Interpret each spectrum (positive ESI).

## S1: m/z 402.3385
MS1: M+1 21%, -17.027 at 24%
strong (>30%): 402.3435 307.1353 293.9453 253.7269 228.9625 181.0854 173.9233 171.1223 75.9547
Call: Tentative composition C23H46NO4+. What was isolated is the M+2 isotope of that ion. Elutes at 336 s. CE 23.

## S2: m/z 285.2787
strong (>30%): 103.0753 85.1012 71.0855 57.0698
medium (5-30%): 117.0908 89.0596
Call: Tentatively stearic acid, CCCCCCCCCCCCCCCCCC(=O)O or a related isomer (C18H36O2, [M+H]+). Class: Fatty Acyls. Confidence 0.50. The spectrum may be mixed. Elutes at 337 s. CE 23.
Fragment ions: m/z 57.0698 C4H9+; m/z 71.0855 C5H11+; m/z 85.1012 C6H13+; m/z 103.0753 C5H11O2+; m/z 117.0908 C6H13O2+
Possible structures for C18H36O2 [M+H]+ (probability): 0.50 stearic acid, CCCCCCCCCCCCCCCCCC(=O)O; 0.06 ethyl hexadecanoate, CCCCCCCCCCCCCCCC(=O)OCC; 0.44 something else

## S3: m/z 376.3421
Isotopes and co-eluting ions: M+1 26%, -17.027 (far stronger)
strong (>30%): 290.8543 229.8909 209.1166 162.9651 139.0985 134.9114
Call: Tentative composition C21H46NO4+. This scan alone may not settle the call. Some main peaks are unassigned, so the spectrum may be mixed. Elutes at 337 s. CE 23.

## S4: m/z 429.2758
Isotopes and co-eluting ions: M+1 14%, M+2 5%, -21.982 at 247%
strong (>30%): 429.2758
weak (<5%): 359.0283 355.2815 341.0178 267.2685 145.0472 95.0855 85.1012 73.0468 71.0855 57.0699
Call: Likely siloxane background ion. Confidence 0.95. Elutes at 337 s. CE 23.

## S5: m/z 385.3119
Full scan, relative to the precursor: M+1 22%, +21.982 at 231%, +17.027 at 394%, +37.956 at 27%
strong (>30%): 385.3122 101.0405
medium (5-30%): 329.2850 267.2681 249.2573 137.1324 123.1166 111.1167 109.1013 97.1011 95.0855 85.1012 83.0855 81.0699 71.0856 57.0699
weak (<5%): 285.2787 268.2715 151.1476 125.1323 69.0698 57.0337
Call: No confident formula. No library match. Elutes at 338 s. CE 23.

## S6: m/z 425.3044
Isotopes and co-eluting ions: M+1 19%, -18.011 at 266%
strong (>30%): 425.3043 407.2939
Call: Tentative composition C28H41O3+. This scan alone may not settle the call. Confidence 0.74. Elutes at 338 s. CE 23.
Fragment ions: m/z 407.2939 C28H39O2+; m/z 425.3043 C28H41O3+ precursor

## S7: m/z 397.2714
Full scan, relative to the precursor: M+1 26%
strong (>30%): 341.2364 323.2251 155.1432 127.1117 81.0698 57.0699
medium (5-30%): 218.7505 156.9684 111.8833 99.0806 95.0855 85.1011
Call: Tentative composition C21H42KO4+. Another ion of the same compound would help confirm this. Confidence 0.69. Elutes at 339 s. CE 23.
Fragment ions: m/z 57.0699 C4H9+; m/z 81.0698 C6H9+; m/z 85.1011 C6H13+; m/z 95.0855 C7H11+; m/z 99.0806 C6H11O+; m/z 127.1117 C8H15O+; m/z 155.1432 C10H19O+

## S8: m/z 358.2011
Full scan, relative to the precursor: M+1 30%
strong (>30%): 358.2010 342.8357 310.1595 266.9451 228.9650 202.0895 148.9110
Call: Ion formula C21H28NO4+; adduct and structure open. This scan alone may not settle the call. Elutes at 339 s. CE 23.

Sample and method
Organism or sample type: Homo sapiens
Mass spectrometer: Thermo Orbitrap Exploris 240
Time: 72 hours post infection
Treatment: mock infection
Material: cultured fibroblast cells
Strain: HFF-hTERT fibroblasts
This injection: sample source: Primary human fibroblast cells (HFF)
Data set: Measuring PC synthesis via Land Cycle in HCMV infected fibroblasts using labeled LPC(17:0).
